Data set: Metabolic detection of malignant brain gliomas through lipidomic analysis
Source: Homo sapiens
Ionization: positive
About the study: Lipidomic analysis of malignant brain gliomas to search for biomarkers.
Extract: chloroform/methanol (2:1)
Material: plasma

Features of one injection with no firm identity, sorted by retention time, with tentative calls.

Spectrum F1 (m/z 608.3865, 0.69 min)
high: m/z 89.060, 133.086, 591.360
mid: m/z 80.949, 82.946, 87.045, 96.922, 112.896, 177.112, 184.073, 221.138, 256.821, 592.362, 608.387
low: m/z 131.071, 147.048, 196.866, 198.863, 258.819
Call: Likely HO-PEG13-OH, OCCOCCOCCOCCOCCOCCOCCOCCOCCOCCOCCOCCOCCO (C26H54O14, [M+NH4]+). Class: Organooxygen compounds. (p = 0.79).
Peaks:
87.045 C4H7O2+
89.060 C4H9O2+ (piece *CCOCCO)
133.086 C6H13O3+ (piece *CCOCCOCCO)
177.112 C8H17O4+ (piece *CCOCCOCCOCCO)
221.138 C10H21O5+ (piece *CCOCCOCCOCCOCCO)
591.360 C26H55O14+ (NH3 lost)
608.387 precursor
Candidates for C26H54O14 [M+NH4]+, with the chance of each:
0.79 HO-PEG13-OH, OCCOCCOCCOCCOCCOCCOCCOCCOCCOCCOCCOCCOCCO
0.21 something else

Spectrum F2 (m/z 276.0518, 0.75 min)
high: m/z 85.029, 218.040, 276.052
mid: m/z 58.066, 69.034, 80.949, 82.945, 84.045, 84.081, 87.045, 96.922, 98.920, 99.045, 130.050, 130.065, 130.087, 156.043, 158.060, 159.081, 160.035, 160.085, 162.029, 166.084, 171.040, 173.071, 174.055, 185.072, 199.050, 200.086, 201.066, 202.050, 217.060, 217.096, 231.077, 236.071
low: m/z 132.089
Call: Small ions: 130.065 C9H8N+, 85.029 C4H5O2+, 58.066 C3H8N+. No formula scored well. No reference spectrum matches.

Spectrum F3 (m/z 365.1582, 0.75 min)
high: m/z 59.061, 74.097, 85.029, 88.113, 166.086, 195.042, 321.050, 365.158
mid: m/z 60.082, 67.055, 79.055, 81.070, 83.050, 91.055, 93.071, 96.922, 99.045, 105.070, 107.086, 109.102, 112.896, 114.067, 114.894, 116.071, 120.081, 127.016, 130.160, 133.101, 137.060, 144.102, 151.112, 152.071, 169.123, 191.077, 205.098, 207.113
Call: Small ions: 133.101 C10H13+, 130.160 C8H20N+, 120.081 C8H10N+, 116.071 C5H10NO2+, 109.102 C8H13+, 107.086 C8H11+, 105.070 C8H9+, 93.071 C7H9+, 91.055 C7H7+, 88.113 C5H14N+, 85.029 C4H5O2+, 81.070 C6H9+, 79.055 C6H7+, 74.097 C4H12N+, 67.055 C5H7+, 60.082 C3H10N+, 59.061 C2H7N2+. Often a marker: 85.029 (the acylcarnitine marker); isomers are possible. No formula scored well. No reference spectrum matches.

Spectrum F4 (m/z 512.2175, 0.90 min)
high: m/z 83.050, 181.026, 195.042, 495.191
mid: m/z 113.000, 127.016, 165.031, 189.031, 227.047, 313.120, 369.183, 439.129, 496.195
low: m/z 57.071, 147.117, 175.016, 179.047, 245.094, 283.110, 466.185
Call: Losses from the precursor: NH3 to 495.191. Ranked ion formulas (unconfirmed): C21H40NO9P2+ (score 0.55, explains 93%); C28H31N3NaO5+ (score 0.09, explains 93%). Under C21H40NO9P2+: assigned ions: 495.191 C21H37O9P2+, 439.129 C17H29O9P2+, 369.183 C19H30O5P+, 313.120 C15H22O5P+, 283.110 C14H20O4P+, 227.047 C10H12O4P+, 195.042 C6H12O5P+, 189.031 C7H10O4P+, 181.026 C5H10O5P+, 175.016 C6H8O4P+, 165.031 C5H10O4P+, 147.117 C11H15+, 127.016 C2H8O4P+, 113.000 CH6O4P+, 83.050 C5H7O+, 57.071 C4H9+. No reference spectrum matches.

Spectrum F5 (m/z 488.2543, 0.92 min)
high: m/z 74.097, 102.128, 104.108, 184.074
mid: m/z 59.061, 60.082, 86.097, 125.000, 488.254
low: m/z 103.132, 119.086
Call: Small ions: 104.108 C5H14NO+, 102.128 C6H16N+, 86.097 C5H12N+, 74.097 C4H12N+, 60.082 C3H10N+, 59.061 C2H7N2+. Often a marker: 104.108 (choline); isomers are possible. No formula scored well. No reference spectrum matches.

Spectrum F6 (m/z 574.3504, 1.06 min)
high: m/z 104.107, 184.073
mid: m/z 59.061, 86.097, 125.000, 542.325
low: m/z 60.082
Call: Tentative composition C29H53NO8P+.
Peaks:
60.082 C3H10N+
86.097 C5H12N+
104.107 C5H14NO+
125.000 C2H6O4P+
542.325 C28H49NO7P+ (CH4O lost)

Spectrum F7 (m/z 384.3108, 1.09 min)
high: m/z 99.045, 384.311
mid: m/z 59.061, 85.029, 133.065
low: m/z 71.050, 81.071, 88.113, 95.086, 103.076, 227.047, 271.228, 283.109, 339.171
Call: Likely the lipid CAR 15:1 (C22H42NO4, [M]+). (p = 0.77).
Peaks:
71.050 C4H7O+
85.029 C4H5O2+
88.113 C5H14N+
99.045 C5H7O2+
133.065 C9H9O+
384.311 precursor

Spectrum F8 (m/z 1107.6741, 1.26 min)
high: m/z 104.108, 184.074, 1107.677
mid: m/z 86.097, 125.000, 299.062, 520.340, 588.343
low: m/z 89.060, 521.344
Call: Small ions: 104.108 C5H14NO+, 86.097 C5H12N+. Often a marker: 104.108 (choline); isomers are possible. No formula scored well. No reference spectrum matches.

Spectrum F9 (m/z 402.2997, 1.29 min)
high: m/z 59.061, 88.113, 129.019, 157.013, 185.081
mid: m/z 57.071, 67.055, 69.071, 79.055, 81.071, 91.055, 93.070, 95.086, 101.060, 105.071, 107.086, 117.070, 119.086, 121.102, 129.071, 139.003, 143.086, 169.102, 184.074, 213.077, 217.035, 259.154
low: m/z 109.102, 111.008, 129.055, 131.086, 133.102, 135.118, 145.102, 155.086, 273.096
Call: Tentative composition C25H40NO3+. This ion alone may not settle the call. Some main peaks are unassigned, so the spectrum may be mixed.

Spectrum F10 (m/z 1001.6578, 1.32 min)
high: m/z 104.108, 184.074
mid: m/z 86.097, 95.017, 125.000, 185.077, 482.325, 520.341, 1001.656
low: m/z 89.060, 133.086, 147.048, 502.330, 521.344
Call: Small ions: 104.108 C5H14NO+, 86.097 C5H12N+. Often a marker: 104.108 (choline); isomers are possible. No formula scored well. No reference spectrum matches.

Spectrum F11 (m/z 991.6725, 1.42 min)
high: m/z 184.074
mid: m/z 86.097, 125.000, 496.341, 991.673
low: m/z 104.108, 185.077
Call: Tentative composition C48H101N2O14P2+. (p = 0.73).
Peaks:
86.097 C5H12N+
125.000 C2H6O4P+
496.341 C24H51NO7P+
991.673 precursor

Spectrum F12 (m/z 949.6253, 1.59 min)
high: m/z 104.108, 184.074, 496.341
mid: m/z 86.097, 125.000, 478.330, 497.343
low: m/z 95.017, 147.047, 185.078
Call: Small ions: 104.108 C5H14NO+, 86.097 C5H12N+. Often a marker: 104.108 (choline); isomers are possible. No formula scored well. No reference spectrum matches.

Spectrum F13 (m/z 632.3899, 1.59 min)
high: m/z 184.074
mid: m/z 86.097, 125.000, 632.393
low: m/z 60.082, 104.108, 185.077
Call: Composition C32H59NO9P+; not identified further. (p = 0.96).
Peaks:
60.082 C3H10N+
86.097 C5H12N+
104.108 C5H14NO+
125.000 C2H6O4P+
632.393 precursor
Candidates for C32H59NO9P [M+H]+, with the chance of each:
0.21 CCCCCCCCCCCCCCCC(=O)OCC(COP(=O)(O)OCC[N+](C)(C)C)OC(=O)CCCc1ccco1
0.79 something else

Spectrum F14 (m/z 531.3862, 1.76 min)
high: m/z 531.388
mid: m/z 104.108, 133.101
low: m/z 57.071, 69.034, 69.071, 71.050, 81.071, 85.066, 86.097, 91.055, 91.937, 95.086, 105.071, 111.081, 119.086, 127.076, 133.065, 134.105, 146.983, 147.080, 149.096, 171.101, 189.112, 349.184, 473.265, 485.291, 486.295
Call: Small ions: 133.101 C10H13+, 119.086 C9H11+, 104.108 C5H14NO+, 91.055 C7H7+, 86.097 C5H12N+, 85.066 C5H9O+, 81.071 C6H9+, 57.071 C4H9+. Often a marker: 104.108 (choline); isomers are possible. No formula scored well. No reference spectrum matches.

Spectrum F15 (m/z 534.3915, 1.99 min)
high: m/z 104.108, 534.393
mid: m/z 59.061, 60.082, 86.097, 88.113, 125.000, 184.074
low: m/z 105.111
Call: Tentatively the lipid LPC O-20:2 (C28H56NO6P, [M+H]+). (p = 0.65).
Peaks:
60.082 C3H10N+
86.097 C5H12N+
88.113 C5H14N+
104.108 C5H14NO+
125.000 C2H6O4P+
534.393 precursor

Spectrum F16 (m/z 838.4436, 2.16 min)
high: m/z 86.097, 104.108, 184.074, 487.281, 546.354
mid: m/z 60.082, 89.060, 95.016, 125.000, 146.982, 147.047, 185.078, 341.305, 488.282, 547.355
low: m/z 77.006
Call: Small ions: 104.108 C5H14NO+, 89.060 C4H9O2+, 86.097 C5H12N+, 60.082 C3H10N+. Often a marker: 104.108 (choline); isomers are possible. No formula scored well. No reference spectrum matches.
